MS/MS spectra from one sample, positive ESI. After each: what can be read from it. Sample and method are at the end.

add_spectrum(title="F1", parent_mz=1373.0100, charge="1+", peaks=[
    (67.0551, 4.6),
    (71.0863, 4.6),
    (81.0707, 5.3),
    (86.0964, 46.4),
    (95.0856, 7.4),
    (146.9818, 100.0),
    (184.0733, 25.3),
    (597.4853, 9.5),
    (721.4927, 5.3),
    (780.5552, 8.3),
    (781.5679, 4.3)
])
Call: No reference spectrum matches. No formula scored well. Low-mass fragments fit 95.0856 C7H11+, 86.0964 C5H12N+, 81.0707 C6H9+. Retention time: 5.8 min.

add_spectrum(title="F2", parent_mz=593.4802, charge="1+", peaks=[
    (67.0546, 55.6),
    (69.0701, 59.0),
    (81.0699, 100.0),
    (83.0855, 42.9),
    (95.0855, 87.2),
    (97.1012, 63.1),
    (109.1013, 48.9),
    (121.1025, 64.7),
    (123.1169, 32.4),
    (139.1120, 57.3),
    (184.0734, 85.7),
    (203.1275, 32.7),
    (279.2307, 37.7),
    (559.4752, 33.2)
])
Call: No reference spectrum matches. No formula scored well. Low-mass fragments fit 123.1169 C9H15+, 109.1013 C8H13+, 97.1012 C7H13+, 95.0855 C7H11+, 83.0855 C6H11+, 81.0699 C6H9+, 69.0701 C5H9+, 67.0546 C5H7+. Retention time: 5.8 min.

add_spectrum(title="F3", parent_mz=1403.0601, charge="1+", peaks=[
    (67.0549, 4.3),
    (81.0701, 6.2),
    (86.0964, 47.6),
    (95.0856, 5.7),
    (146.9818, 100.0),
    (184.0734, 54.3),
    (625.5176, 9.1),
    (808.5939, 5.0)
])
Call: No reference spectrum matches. No formula scored well. Low-mass fragments fit 95.0856 C7H11+, 86.0964 C5H12N+, 81.0701 C6H9+. Retention time: 5.8 min.

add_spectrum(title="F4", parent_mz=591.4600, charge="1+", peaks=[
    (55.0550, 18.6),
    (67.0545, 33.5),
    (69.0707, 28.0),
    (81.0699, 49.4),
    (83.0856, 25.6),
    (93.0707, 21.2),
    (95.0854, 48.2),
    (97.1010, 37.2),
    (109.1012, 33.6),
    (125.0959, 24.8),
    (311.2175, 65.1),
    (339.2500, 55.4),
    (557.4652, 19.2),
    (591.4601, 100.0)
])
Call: Tentative composition C36H63O6+. This scan alone may not settle the call. Retention time: 5.8 min.

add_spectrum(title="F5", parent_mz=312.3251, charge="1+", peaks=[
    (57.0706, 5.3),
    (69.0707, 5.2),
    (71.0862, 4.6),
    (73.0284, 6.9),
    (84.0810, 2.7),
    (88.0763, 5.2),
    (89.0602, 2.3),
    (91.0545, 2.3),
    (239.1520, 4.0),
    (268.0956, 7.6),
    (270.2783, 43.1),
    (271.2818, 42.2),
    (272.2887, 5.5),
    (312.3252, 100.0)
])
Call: Tentative composition C20H42NO+. Estimated probability 0.69. Retention time: 5.8 min.
Peak formulas, by exact mass: 57.0706: C4H9+; 69.0707: C5H9+; 71.0862: C5H11+; 84.0810: C5H10N+; 88.0763: C4H10NO+; 270.2783: C17H36NO+ loss of C3H6; 312.3252: C20H42NO+ precursor

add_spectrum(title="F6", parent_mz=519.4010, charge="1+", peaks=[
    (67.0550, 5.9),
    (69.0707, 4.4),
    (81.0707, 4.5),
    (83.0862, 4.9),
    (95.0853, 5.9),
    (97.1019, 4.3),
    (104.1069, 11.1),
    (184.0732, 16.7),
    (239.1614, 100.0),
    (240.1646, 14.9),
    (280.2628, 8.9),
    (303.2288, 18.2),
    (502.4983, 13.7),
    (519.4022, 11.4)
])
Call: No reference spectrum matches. No formula scored well. Low-mass fragments fit 104.1069 C5H14NO+, 95.0853 C7H11+, 67.0550 C5H7+. Retention time: 5.9 min.

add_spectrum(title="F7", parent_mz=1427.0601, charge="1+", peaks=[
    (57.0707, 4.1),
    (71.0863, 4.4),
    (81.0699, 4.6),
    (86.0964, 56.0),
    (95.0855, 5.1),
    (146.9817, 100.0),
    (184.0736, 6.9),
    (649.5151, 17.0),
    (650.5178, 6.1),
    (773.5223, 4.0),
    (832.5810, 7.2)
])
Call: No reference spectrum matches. No formula scored well. Low-mass fragments fit 95.0855 C7H11+, 86.0964 C5H12N+. Retention time: 5.9 min.

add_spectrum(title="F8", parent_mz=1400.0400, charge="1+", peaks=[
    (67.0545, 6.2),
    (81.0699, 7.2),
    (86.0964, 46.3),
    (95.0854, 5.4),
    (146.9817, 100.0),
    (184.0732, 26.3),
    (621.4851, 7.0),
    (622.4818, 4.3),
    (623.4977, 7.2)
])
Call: Tentative composition C78H149N2O14P2+. This ion alone may not settle the call. Some main peaks are unassigned, so the spectrum may be mixed. Retention time: 5.9 min.

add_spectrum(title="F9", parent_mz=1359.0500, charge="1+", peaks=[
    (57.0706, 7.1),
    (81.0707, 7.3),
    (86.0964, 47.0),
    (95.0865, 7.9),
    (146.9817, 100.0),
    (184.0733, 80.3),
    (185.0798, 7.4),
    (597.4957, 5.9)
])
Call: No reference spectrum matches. No formula scored well. Low-mass fragments fit 95.0865 C7H11+, 86.0964 C5H12N+, 81.0707 C6H9+, 57.0706 C4H9+. Retention time: 5.9 min.

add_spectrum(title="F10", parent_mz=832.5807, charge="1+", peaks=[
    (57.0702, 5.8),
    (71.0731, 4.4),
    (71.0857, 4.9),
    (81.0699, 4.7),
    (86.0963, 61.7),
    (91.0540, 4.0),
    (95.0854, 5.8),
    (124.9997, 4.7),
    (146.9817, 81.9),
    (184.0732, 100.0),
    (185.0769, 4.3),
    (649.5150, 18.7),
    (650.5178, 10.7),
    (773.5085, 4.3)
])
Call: Ion C48H83NO8P+, likely [M+H]+ of C48H82NO8P; structure open. Likely class: Glycerophospholipids. This scan alone may not settle the call. Estimated probability 0.83. Retention time: 5.9 min.
Peak formulas, by exact mass: 57.0702: C4H9+; 71.0857: C5H11+; 81.0699: C6H9+; 86.0963: C5H12N+; 91.0540: C7H7+; 95.0854: C7H11+; 124.9997: C2H6O4P+; 184.0732: C5H15NO4P+; 773.5085: C45H74O8P+ loss of C3H9N

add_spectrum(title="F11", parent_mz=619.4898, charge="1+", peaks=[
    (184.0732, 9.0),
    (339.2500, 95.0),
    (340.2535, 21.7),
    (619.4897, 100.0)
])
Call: Tentative composition C36H68NaO6+. Estimated probability 0.61. Retention time: 5.9 min.
Peak formulas, by exact mass: 339.2500: C18H36NaO4+; 619.4897: C36H68NaO6+ precursor

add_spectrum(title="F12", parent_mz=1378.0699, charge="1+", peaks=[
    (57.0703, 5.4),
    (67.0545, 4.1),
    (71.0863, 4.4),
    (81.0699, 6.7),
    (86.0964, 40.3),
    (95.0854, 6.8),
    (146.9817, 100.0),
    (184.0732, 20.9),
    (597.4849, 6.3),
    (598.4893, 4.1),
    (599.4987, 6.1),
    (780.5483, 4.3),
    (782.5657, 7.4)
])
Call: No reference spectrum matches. No formula scored well. Low-mass fragments fit 95.0854 C7H11+, 86.0964 C5H12N+, 81.0699 C6H9+, 57.0703 C4H9+. Retention time: 5.9 min.

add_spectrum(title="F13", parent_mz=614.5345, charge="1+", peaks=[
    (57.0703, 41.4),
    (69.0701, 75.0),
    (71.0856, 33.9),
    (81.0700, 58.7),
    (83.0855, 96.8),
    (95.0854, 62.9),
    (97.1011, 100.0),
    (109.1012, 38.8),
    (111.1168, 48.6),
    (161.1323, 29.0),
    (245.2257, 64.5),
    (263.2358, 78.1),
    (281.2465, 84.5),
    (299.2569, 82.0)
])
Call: Tentative composition C36H72NO6+. Estimated probability 0.62. Retention time: 5.9 min.
Peak formulas, by exact mass: 57.0703: C4H9+; 69.0701: C5H9+; 71.0856: C5H11+; 81.0700: C6H9+; 83.0855: C6H11+; 95.0854: C7H11+; 97.1011: C7H13+; 109.1012: C8H13+; 111.1168: C8H15+; 161.1323: C12H17+; 245.2257: C18H29+; 263.2358: C18H31O+; 281.2465: C18H33O2+; 299.2569: C18H35O3+

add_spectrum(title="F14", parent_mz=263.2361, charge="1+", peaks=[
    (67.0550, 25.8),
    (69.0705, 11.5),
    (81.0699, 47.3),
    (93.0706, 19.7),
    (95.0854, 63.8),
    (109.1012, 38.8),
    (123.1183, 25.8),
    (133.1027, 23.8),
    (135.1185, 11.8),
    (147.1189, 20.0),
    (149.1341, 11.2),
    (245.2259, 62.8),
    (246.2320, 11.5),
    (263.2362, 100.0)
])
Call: The ion is C18H31O+. Likely class: Fatty Acyls. Estimated probability 1.00. Retention time: 5.9 min.
Peak formulas, by exact mass: 67.0550: C5H7+; 69.0705: C5H9+; 81.0699: C6H9+; 93.0706: C7H9+; 95.0854: C7H11+; 109.1012: C8H13+; 245.2259: C18H29+ loss of H2O; 263.2362: C18H31O+ precursor

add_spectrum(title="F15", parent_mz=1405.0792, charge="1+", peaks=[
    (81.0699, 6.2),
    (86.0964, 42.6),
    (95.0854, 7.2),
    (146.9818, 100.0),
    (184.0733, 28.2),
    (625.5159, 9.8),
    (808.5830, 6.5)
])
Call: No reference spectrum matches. No formula scored well. Low-mass fragments fit 95.0854 C7H11+, 86.0964 C5H12N+, 81.0699 C6H9+. Retention time: 6.0 min.

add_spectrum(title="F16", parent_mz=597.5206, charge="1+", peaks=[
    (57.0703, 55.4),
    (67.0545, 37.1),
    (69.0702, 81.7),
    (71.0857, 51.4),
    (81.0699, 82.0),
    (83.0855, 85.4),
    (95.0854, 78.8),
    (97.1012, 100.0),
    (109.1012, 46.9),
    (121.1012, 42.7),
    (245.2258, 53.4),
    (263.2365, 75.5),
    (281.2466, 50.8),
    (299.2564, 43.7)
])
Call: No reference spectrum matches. Ranked ion formulas (unconfirmed): C35H69N2O5+ 0.61; C40H69O3+ 0.10. Assuming C35H69N2O5+: fragment formulas: 299.2564 C18H35O3+, 281.2466 C18H33O2+, 263.2365 C18H31O+, 245.2258 C18H29+, 121.1012 C9H13+, 109.1012 C8H13+, 97.1012 C7H13+, 95.0854 C7H11+, 83.0855 C6H11+, 81.0699 C6H9+, 71.0857 C5H11+, 69.0702 C5H9+, 67.0545 C5H7+, 57.0703 C4H9+. Retention time: 6.0 min.

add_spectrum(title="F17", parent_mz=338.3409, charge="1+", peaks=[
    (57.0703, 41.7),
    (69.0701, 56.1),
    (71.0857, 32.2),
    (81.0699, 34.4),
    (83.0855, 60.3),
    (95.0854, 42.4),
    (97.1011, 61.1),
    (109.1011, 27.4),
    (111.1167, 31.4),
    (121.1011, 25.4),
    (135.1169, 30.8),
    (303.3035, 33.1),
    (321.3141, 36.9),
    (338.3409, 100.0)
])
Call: Ion C22H44NO+, likely [M+H]+ of C22H43NO; structure open. Likely class: Fatty Acyls. Estimated probability 0.95. Retention time: 6.0 min.
Peak formulas, by exact mass: 57.0703: C4H9+; 69.0701: C5H9+; 71.0857: C5H11+; 81.0699: C6H9+; 83.0855: C6H11+; 95.0854: C7H11+; 97.1011: C7H13+; 109.1011: C8H13+; 111.1167: C8H15+; 121.1011: C9H13+; 135.1169: C10H15+; 303.3035: C22H39+ loss of H2O + NH3; 321.3141: C22H41O+ loss of NH3; 338.3409: C22H44NO+ precursor

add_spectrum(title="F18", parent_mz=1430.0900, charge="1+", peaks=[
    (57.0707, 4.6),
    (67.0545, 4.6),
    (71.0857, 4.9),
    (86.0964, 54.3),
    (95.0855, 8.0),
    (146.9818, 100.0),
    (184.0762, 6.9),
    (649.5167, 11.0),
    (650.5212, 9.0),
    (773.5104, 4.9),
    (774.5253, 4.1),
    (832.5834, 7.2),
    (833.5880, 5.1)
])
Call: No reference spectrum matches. No formula scored well. Low-mass fragments fit 95.0855 C7H11+, 86.0964 C5H12N+. Retention time: 6.0 min.

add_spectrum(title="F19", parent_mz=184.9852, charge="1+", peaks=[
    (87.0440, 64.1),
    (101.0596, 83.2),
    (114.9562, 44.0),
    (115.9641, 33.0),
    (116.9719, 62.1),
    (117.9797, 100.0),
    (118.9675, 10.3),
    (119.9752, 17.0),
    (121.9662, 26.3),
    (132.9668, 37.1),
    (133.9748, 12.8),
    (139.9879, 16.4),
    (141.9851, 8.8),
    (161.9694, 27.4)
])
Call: Likely inorganic or metal-containing ion. Estimated probability 0.80. Retention time: 6.0 min.

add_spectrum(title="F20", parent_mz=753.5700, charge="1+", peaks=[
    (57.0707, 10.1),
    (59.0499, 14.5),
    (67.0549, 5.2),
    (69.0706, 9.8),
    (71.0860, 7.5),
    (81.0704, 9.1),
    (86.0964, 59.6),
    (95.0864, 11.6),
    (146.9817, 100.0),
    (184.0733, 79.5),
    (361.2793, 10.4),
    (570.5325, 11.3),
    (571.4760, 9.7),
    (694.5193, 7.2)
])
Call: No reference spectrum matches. No formula scored well. Low-mass fragments fit 95.0864 C7H11+, 86.0964 C5H12N+, 81.0704 C6H9+, 71.0860 C5H11+, 69.0706 C5H9+, 67.0549 C5H7+, 59.0499 C3H7O+, 57.0707 C4H9+. Retention time: 6.0 min.

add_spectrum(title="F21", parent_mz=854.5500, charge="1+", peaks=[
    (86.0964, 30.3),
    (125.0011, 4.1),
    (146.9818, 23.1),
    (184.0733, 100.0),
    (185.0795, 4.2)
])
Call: Tentatively the lipid PC 38:6;O3 (C46H80NO11P, [M+H]+). Estimated probability 0.62. Retention time: 6.1 min.
Peak formulas, by exact mass: 86.0964: C5H12N+; 184.0733: C5H15NO4P+

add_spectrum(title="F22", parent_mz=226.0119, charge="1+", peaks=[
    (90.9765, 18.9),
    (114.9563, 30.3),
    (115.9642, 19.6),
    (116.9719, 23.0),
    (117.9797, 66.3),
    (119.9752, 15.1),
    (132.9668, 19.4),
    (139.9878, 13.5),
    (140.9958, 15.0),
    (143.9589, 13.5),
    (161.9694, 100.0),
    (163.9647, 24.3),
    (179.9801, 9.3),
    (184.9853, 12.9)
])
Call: Likely inorganic or metal-containing ion. Estimated probability 0.80. Retention time: 6.1 min.

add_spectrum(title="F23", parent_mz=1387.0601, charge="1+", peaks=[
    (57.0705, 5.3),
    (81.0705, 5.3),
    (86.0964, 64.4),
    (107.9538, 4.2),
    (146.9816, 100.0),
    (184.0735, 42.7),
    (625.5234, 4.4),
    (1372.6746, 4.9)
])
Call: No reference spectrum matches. No formula scored well. Low-mass fragments fit 86.0964 C5H12N+, 81.0705 C6H9+, 57.0705 C4H9+. Retention time: 6.1 min.

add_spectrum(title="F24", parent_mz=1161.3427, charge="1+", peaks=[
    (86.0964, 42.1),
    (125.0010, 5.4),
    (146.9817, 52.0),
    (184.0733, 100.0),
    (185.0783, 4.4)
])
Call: Likely siloxane background ion. This scan alone may not settle the call. Estimated probability 0.91. Retention time: 6.1 min.

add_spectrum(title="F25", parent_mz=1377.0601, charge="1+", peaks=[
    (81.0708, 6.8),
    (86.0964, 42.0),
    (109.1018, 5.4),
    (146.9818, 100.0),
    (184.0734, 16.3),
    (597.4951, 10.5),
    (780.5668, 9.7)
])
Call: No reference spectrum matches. No formula scored well. Low-mass fragments fit 109.1018 C8H13+, 86.0964 C5H12N+, 81.0708 C6H9+. Retention time: 6.1 min.

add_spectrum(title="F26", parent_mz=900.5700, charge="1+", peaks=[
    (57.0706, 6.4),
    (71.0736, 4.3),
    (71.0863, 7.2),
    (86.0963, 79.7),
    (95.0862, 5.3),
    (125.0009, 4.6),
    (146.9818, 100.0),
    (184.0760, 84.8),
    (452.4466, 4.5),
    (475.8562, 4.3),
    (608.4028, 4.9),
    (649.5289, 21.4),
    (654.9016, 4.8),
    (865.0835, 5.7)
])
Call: Tentative composition C49H84NNaO10P+. This ion alone may not settle the call. Estimated probability 0.83. Retention time: 6.1 min.
Peak formulas, by exact mass: 57.0706: C4H9+; 71.0863: C5H11+; 86.0963: C5H12N+; 95.0862: C7H11+; 146.9818: C2H5NaO4P+; 184.0760: C12H10NO+; 452.4466: C29H58NO2+; 608.4028: C32H60NNaO6P+

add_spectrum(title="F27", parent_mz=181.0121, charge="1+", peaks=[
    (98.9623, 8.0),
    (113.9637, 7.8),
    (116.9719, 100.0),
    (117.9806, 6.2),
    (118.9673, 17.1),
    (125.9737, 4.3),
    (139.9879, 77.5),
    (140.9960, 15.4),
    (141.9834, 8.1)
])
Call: Likely inorganic or metal-containing ion. Estimated probability 0.80. Retention time: 6.1 min.

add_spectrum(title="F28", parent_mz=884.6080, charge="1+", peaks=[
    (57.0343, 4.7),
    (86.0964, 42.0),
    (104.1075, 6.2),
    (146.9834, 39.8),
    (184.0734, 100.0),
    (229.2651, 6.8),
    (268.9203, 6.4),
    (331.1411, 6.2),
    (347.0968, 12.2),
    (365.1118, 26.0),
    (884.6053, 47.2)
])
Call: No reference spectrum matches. No formula scored well. Low-mass fragments fit 104.1075 C5H14NO+, 86.0964 C5H12N+. Retention time: 6.2 min.

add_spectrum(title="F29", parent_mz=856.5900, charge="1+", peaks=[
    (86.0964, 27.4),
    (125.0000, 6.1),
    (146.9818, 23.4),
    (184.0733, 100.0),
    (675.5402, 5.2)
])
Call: Tentative composition C47H89KNNaO6P+. This ion alone may not settle the call. Estimated probability 0.61. Retention time: 6.2 min.
Peak formulas, by exact mass: 86.0964: C5H12N+; 146.9818: C2H5NaO4P+

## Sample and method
Species: Homo sapiens
Acquired on: Q Exactive
Preparation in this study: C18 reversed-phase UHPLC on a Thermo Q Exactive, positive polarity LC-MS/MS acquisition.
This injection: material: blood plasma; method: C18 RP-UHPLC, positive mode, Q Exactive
Data set: ONR HumanStudy
Keywords: Sleep
